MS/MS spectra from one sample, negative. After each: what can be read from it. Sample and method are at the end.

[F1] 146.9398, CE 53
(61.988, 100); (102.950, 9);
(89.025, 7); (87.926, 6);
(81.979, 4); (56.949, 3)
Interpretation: Likely inorganic or metal-containing ion. This scan alone may not settle the call. Confidence 0.78. The spectrum may be mixed. RT 24.8 min.

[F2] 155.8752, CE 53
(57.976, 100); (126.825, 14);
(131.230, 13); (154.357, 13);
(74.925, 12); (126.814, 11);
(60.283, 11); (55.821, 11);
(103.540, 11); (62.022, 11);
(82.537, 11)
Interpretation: Likely inorganic or metal-containing ion. This scan alone may not settle the call. Confidence 0.78. RT 24.8 min.

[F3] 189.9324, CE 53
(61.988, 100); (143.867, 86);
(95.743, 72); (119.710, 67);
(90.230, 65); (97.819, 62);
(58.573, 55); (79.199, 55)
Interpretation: Likely inorganic or metal-containing ion. This scan alone may not settle the call. Confidence 0.78. The spectrum may be mixed. RT 24.9 min.

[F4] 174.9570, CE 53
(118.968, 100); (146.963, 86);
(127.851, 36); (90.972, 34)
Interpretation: Likely inorganic or metal-containing ion. This scan alone may not settle the call. Confidence 0.78. RT 24.9 min.

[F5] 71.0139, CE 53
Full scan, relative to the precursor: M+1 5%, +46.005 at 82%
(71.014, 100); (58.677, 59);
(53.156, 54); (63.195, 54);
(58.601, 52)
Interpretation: Ion formula probably C3H3O2-. Another ion of the same compound would help confirm this. Some main peaks are unassigned, so the spectrum may be mixed. RT 24.9 min.

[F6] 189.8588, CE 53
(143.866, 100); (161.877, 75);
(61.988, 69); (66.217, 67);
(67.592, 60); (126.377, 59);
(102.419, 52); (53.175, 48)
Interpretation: Likely inorganic or metal-containing ion. This scan alone may not settle the call. Confidence 0.78. RT 25.0 min.

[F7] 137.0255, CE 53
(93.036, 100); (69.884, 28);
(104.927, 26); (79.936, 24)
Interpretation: Likely inorganic or metal-containing ion. Confidence 0.65. The spectrum may be mixed. RT 25.0 min.

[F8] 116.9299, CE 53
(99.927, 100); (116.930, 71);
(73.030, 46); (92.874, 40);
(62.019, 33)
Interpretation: Likely inorganic or metal-containing ion. Confidence 0.80. The spectrum may be mixed. RT 25.0 min.

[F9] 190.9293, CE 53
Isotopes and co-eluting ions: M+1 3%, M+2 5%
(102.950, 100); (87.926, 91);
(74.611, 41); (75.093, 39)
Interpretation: Likely inorganic or metal-containing ion. This scan alone may not settle the call. Confidence 0.78. RT 25.1 min.

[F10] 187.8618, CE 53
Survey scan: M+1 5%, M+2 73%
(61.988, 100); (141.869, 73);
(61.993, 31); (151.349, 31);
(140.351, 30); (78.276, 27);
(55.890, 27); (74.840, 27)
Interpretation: Likely inorganic or metal-containing ion. This scan alone may not settle the call. Confidence 0.78. RT 25.1 min.

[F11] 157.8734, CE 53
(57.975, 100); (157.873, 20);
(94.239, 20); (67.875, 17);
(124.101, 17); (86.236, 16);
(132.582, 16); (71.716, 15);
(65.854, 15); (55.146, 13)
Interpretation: Likely inorganic or metal-containing ion. This scan alone may not settle the call. Confidence 0.78. RT 25.1 min.

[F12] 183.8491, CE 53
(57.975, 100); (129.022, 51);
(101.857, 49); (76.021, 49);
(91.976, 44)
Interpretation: Likely inorganic or metal-containing ion. Confidence 0.65. RT 25.1 min.

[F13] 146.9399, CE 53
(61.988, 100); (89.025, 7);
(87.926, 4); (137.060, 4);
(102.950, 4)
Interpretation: Likely inorganic or metal-containing ion. This scan alone may not settle the call. Confidence 0.78. The spectrum may be mixed. RT 25.1 min.

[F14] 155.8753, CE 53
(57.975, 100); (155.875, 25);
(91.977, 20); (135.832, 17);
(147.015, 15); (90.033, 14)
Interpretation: Likely inorganic or metal-containing ion. Confidence 0.65. RT 25.2 min.

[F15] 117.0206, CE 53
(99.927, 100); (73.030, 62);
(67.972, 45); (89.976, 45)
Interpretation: Likely inorganic or metal-containing ion. Confidence 0.65. The spectrum may be mixed. RT 25.2 min.

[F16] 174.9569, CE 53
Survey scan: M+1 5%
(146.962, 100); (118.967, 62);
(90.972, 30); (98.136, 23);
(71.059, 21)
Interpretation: Likely inorganic or metal-containing ion. Confidence 0.65. RT 25.3 min.

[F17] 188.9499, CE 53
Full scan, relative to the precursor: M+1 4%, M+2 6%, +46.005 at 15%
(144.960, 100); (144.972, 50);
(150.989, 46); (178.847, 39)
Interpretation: Likely inorganic or metal-containing ion. Confidence 0.65. RT 25.3 min.

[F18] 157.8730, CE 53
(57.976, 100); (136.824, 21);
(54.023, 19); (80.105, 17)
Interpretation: Likely inorganic or metal-containing ion. Confidence 0.65. RT 25.3 min.

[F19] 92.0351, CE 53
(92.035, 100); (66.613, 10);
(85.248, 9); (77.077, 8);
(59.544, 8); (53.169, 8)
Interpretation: Ion formula probably C2H6NO3-. This scan alone may not settle the call. RT 25.4 min.

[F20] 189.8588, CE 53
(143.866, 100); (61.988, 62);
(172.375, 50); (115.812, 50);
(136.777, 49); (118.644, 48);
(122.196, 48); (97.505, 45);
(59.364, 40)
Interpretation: Likely inorganic or metal-containing ion. Confidence 0.80. RT 25.4 min.

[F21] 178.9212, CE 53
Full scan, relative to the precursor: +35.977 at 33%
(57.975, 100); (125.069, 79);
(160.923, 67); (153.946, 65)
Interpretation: Likely inorganic or metal-containing ion. Confidence 0.65. RT 25.4 min.

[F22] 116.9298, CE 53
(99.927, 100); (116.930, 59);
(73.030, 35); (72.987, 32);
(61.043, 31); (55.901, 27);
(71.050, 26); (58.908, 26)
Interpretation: Likely inorganic or metal-containing ion. Confidence 0.65. The spectrum may be mixed. RT 25.4 min.

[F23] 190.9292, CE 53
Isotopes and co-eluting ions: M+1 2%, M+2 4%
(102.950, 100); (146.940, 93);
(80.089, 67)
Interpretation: Likely inorganic or metal-containing ion. This scan alone may not settle the call. Confidence 0.78. RT 25.5 min.

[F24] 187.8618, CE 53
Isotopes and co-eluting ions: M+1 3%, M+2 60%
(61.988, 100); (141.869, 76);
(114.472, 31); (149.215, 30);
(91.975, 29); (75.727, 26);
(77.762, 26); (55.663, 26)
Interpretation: Likely inorganic or metal-containing ion. This scan alone may not settle the call. Confidence 0.78. RT 25.5 min.

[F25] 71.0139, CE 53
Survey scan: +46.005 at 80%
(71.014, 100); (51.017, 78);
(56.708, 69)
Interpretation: Ion formula probably C3H3O2-. Another ion of the same compound would help confirm this. Some main peaks are unassigned, so the spectrum may be mixed. RT 25.5 min.

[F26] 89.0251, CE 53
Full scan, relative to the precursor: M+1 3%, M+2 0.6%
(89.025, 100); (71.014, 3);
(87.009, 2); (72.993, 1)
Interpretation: Likely formula C3H6O3 ([M-H]-, ion C3H5O3-). Confidence 0.84. RT 25.6 min.
Possible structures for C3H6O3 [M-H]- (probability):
  Lactic acid, CC(O)C(=O)O, p=0.17
  1,1-dihydroxypropan-2-one, CC(=O)C(O)O, p=0.08
  Dihydroxyacetone, O=C(CO)CO, p=0.06
  prop-2-ene-1,1,2-triol, C=C(O)C(O)O, p=0.05
  3,3-dihydroxypropanal, O=CCC(O)O, p=0.04
  none of these, p=0.60
Peak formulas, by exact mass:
  m/z 71.014 C3H3O2- loss of H2O
  m/z 72.993 C2HO3- loss of CH4
  m/z 89.025 C3H5O3- (precursor)

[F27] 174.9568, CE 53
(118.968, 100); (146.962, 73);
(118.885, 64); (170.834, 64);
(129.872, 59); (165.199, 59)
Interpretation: Likely inorganic or metal-containing ion. Confidence 0.65. RT 25.7 min.

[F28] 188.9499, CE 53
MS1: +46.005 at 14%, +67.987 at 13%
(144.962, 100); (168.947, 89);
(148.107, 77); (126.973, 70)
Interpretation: Likely inorganic or metal-containing ion. Confidence 0.65. RT 25.7 min.

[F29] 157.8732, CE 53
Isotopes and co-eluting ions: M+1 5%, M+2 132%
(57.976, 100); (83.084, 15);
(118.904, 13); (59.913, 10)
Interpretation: Likely inorganic or metal-containing ion. Confidence 0.65. RT 25.8 min.

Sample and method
Sample origin: Rattus norvegicus
Instrument: Thermo Q Exactive Orbitrap
Material: serum
Treatment: fluoxetine
Health: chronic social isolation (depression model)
Dose: 15 mg/kg/day
Time: 3 weeks treatment
Sample: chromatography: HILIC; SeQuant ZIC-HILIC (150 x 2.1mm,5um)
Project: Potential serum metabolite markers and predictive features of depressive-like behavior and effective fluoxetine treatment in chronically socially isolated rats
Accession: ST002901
